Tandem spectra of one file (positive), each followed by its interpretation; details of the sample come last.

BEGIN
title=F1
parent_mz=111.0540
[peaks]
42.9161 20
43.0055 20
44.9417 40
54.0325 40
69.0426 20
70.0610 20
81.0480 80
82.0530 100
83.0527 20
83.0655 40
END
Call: By mass alone: 54.0325 C3H4N+. The spectrum may be mixed. Retention time: 4.7 min.

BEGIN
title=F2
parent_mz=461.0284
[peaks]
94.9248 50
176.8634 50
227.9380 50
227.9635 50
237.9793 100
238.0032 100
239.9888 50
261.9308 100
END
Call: Likely inorganic or metal-containing ion. (p = 0.65). Retention time: 4.7 min.

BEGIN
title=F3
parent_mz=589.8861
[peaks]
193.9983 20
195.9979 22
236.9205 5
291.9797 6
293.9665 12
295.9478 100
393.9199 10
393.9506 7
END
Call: Likely inorganic or metal-containing ion. (p = 0.80). Retention time: 4.8 min.

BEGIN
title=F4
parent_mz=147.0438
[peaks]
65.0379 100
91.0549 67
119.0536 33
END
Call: Composition C9H7O2+; not identified further. Possibly formed in the source. (p = 1.00). Retention time: 4.9 min.
Peak assignments: 91.0549 C7H7+ (loss of C2O2) | 65.0379 C5H5+ (loss of C4H2O2)

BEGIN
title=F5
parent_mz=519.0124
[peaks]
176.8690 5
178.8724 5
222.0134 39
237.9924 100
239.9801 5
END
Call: Likely inorganic or metal-containing ion. A better scan would help confirm this. (p = 0.78). Retention time: 4.8 min.

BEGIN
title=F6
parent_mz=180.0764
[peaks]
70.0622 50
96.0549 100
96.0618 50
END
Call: Best ion formula, uncertain: C8H10N3O2+. (p = 0.59). Retention time: 4.7 min.
Candidates for C8H9N3O2 [M+H]+, with the chance of each: 3-oxo-N-pyrimidin-2-ylbutanamide, CC(=O)CC(=O)Nc1ncccn1: 0.11 | other: 0.89
Peak assignments: 96.0549 C4H6N3+ (loss of C4H4O2)

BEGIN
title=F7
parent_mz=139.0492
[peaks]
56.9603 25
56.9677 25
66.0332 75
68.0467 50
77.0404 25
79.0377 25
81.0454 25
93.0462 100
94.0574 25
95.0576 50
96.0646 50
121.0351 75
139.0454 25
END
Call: By mass alone: 81.0454 C4H5N2+. The spectrum may be mixed. Retention time: 4.7 min.

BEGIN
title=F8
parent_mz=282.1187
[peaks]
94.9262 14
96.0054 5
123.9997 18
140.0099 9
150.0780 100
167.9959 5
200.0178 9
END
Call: Composition C11H16N5O4+; not identified further. A better scan would help confirm this. (p = 0.94). Retention time: 4.7 min.
Peak assignments: 150.0780 C6H8N5+

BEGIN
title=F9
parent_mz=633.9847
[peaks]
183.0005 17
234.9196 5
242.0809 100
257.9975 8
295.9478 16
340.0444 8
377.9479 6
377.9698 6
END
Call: Likely inorganic or metal-containing ion. (p = 0.65). Retention time: 4.9 min.

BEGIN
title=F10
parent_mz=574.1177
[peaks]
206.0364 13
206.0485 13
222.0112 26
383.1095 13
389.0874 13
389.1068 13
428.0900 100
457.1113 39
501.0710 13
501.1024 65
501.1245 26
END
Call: Candidate ion formulas, none certain: C18H30N3O14P2+ 0.28. Retention time: 4.7 min.

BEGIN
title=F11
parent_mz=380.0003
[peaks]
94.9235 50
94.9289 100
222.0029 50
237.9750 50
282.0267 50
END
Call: Likely inorganic or metal-containing ion. (p = 0.65). Retention time: 4.7 min.

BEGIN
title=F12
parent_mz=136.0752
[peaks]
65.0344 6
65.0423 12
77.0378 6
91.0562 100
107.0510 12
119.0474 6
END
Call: Composition C8H10NO+; not identified further. Possibly formed in the source. Much of the strong signal is not assigned to this ion. Retention time: 4.9 min.

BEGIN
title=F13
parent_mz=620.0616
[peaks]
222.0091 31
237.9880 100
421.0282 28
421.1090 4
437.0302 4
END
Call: No annotation. Retention time: 4.7 min.

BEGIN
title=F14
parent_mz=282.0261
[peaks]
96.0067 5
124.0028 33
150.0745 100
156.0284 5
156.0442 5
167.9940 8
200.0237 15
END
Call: Candidate ion formulas, none certain: C8H12NO8S+ 0.21; C6H15NNaO6P2+ 0.14. The spectrum may be mixed. Retention time: 4.7 min.

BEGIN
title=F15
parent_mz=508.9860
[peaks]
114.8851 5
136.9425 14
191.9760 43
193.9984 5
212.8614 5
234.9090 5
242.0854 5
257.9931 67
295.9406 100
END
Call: Best ion formula, uncertain: C10H16N4O14P3+. (p = 0.62). Retention time: 5.0 min.
Candidates for C10H15N4O14P3 [M+H]+, with the chance of each: Inosine triphosphate, O=c1nc[nH]c2c1ncn2C1OC(COP(=O)(O)OP(=O)(O)OP(=O)(O)O)C(O)C1O: 0.15 | other: 0.85
Peak assignments: 257.9931 C5H10NO7P2+ | 242.0854 C7H16NO8+

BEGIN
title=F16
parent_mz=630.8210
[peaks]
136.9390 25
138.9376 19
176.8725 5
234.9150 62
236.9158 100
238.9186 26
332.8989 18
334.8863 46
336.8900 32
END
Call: Likely inorganic or metal-containing ion. (p = 0.80). Retention time: 4.9 min.

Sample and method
Sample origin: Homo sapiens
Mass spectrometer: ABI Sciex 6600 TripleTOF
This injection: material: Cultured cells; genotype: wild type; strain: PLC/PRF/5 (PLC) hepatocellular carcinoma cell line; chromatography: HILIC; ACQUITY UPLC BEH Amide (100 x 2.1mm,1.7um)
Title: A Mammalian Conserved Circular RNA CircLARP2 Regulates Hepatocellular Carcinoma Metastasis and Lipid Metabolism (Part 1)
